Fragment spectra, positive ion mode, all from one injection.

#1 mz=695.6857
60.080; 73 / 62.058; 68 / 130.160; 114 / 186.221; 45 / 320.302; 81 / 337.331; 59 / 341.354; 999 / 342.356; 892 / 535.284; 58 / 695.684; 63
Not annotated. tR 1051 s.

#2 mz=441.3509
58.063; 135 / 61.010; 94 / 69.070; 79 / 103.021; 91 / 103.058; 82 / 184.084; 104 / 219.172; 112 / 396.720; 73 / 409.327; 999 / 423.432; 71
Losses from the precursor: CH4O to 409.327. tR 1052 s.

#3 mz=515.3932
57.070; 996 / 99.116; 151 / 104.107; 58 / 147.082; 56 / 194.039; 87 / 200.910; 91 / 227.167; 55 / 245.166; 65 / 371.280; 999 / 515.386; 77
Not annotated. tR 1043 s.

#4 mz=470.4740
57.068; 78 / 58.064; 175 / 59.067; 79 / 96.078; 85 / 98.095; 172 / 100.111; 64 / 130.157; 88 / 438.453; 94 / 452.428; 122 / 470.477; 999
No confident match or formula. tR 1054 s.

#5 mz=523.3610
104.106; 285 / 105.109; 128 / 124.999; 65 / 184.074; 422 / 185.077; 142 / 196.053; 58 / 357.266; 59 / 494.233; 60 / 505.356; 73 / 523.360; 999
Best ion formula, uncertain: C26H53NO7P+. What was isolated is the M+1 isotope of that ion. tR 1064 s.

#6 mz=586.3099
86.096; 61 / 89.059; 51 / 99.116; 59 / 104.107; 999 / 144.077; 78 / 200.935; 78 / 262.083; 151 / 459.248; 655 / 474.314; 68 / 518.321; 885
No confident match or formula. tR 1055 s.

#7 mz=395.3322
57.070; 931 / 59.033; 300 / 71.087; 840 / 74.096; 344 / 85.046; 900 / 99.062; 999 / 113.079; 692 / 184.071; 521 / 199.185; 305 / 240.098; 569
No confident match or formula. tR 1044 s.

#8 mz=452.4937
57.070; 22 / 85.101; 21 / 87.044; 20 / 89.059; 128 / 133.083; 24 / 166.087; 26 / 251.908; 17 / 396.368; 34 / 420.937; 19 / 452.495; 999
Not annotated. tR 1043 s.

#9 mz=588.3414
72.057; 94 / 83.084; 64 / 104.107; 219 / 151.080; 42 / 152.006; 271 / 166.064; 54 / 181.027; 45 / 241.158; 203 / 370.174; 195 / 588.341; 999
No annotation. tR 1047 s.

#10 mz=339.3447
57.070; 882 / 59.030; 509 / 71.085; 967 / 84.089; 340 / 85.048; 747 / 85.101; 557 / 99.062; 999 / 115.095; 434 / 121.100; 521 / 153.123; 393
Unassigned. tR 1044 s.

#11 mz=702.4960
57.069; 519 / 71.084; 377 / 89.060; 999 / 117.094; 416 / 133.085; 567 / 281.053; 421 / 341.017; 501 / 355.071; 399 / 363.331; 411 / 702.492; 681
Not annotated. tR 1044 s.

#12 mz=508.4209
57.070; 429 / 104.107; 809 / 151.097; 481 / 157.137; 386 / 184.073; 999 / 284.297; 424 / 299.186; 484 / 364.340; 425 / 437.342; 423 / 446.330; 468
No confident match or formula. tR 1050 s.

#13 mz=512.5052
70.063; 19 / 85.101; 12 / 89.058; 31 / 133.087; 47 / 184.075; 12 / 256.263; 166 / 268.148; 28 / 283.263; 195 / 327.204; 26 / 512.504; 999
Best ion formula, uncertain: C32H66NO3+. tR 1055 s.

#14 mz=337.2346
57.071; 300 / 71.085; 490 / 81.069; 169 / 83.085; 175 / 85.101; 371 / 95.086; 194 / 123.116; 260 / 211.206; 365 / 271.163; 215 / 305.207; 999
Losses from the precursor: CH4O to 305.207. Candidate ion formulas, none certain: C20H33O4+ 0.52. The first would be C20H32O4 as [M+H]+. tR 1064 s.

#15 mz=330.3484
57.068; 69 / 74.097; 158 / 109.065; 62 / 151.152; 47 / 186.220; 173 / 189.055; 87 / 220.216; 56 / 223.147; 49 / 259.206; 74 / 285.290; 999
Losses from the precursor: C2H7N to 285.290. Candidate ion formulas, none certain: C19H44N3O+ 0.14. tR 1046 s.

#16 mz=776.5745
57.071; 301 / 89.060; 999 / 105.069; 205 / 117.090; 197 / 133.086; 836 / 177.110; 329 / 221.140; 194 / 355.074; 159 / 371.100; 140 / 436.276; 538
Best ion formula, uncertain: C38H82NO14+. tR 1053 s.
Ranked candidates for C38H78O14 [M+NH4]+: CCCCCCCCCCCCOCCOCCOCCOCCOCCOCCOCCOCCOCCOCCOCCOCCOCCO: 0.21; other: 0.79

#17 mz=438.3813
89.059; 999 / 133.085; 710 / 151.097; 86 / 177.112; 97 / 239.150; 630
Ion C23H52NO6+, likely [M+NH4]+ of C23H48O6; structure open. A better scan would help confirm this. tR 1058 s.
Ranked candidates for C23H48O6 [M+NH4]+: 2-[2-[2-[2-(2-tridecoxyethoxy)ethoxy]ethoxy]ethoxy]ethanol, CCCCCCCCCCCCCOCCOCCOCCOCCOCCO: 0.17; CCCCCCCCCCCC(C)OCCOCCOCCOCCOCCO (in silico): 0.04; other: 0.79

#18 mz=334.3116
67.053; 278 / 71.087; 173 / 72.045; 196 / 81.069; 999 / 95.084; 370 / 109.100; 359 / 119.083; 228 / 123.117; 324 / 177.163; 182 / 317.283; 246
Losses from the precursor: NH3 to 317.283. Best ion formula, uncertain: C22H40NO+. tR 1052 s.

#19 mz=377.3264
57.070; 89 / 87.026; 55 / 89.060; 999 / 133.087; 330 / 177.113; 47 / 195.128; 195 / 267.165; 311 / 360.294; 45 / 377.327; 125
[M+H]+ of C21H44O5; a weak lead is 2-[2-[2-(2-tridecoxyethoxy)ethoxy]ethoxy]ethanol, CCCCCCCCCCCCCOCCOCCOCCOCCO or something close to it. Likely class: Organooxygen compounds. A better scan would help confirm this. tR 1060 s.
Ranked candidates for C21H44O5 [M+H]+: 2-[2-[2-(2-tridecoxyethoxy)ethoxy]ethoxy]ethanol, CCCCCCCCCCCCCOCCOCCOCCOCCO: 0.52; other: 0.48

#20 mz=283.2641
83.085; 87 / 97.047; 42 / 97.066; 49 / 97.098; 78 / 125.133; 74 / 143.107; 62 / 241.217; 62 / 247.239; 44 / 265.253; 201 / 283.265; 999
Losses from the precursor: H2O to 265.253, C3H6 to 241.217. Likely the lipid FA 18:1 (C18H34O2, [M+H]+). tR 1057 s.

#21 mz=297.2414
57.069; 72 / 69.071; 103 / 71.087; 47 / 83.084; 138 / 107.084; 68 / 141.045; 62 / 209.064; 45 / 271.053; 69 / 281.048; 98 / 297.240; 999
Best ion formula, uncertain: C18H33O3+. tR 1045 s.

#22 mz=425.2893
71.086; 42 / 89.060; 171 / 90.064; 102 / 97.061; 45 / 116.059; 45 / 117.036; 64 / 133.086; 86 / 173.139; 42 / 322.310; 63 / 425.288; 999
Best ion formula, uncertain: C22H42NaO6+. This ion alone may not settle the call. tR 1047 s.

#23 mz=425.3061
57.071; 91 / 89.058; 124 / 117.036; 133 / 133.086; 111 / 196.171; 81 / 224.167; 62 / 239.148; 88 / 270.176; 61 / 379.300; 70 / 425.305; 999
Losses from the precursor: CH2O2 to 379.300. tR 1052 s.

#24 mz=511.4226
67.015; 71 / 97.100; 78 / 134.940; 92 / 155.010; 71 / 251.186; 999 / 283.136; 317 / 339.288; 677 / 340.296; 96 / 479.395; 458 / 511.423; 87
Losses from the precursor: CH4O to 479.395. Candidate ion formulas, none certain: C33H55N2O2+ 0.12. tR 1062 s.

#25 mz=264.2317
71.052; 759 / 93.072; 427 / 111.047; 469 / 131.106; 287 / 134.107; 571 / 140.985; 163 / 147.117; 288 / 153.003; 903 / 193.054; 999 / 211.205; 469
Best ion formula, uncertain: C15H31NNaO+. This ion alone may not settle the call. Some main peaks are unassigned, so the spectrum may be mixed. tR 1063 s.

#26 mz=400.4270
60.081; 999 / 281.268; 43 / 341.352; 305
Losses from the precursor: C3H9N to 341.352. Best ion formula, uncertain: C24H54N3O+. This ion alone may not settle the call. tR 1048 s.

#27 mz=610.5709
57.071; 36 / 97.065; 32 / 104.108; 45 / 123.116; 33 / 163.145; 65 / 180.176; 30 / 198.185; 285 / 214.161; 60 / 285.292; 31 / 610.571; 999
No confident match or formula. tR 1045 s.

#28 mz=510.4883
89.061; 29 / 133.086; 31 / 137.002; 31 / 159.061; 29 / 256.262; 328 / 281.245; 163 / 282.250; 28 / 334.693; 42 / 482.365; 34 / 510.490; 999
Candidate ion formulas, none certain: C32H64NO3+ 0.69. The first would be C32H63NO3 as [M+H]+. tR 1044 s.

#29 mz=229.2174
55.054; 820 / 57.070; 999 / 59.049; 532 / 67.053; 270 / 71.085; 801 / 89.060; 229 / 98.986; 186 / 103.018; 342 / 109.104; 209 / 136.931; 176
Ion C14H29O2+, likely [M+H]+ of C14H28O2; structure open. tR 1062 s.
Ranked candidates for C14H28O2 [M+H]+: Myristic acid, CCCCCCCCCCCCCC(=O)O: 0.11; other: 0.89

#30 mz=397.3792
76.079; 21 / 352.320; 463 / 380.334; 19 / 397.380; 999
Losses from the precursor: C2H7N to 352.320. Candidate ion formulas, none certain: C24H49N2O2+ 0.37. tR 1056 s.

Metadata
Organism: Mus musculus
Instrument: 6545 Q-TOF LC/MS
Sample: health: ARDS; material: bronchoalveolar lavage fluid; latitude and longitude as deposited: 40.00 N, 83.02 W; treatment: ARDS, LPS; extract: chloroform-methanol-water (1:3:1)
Dataset: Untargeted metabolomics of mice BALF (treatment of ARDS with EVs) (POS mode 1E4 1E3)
Keywords: BALF, Mouse, ARDS, lung inflammation, Extracellular vesicles
MassIVE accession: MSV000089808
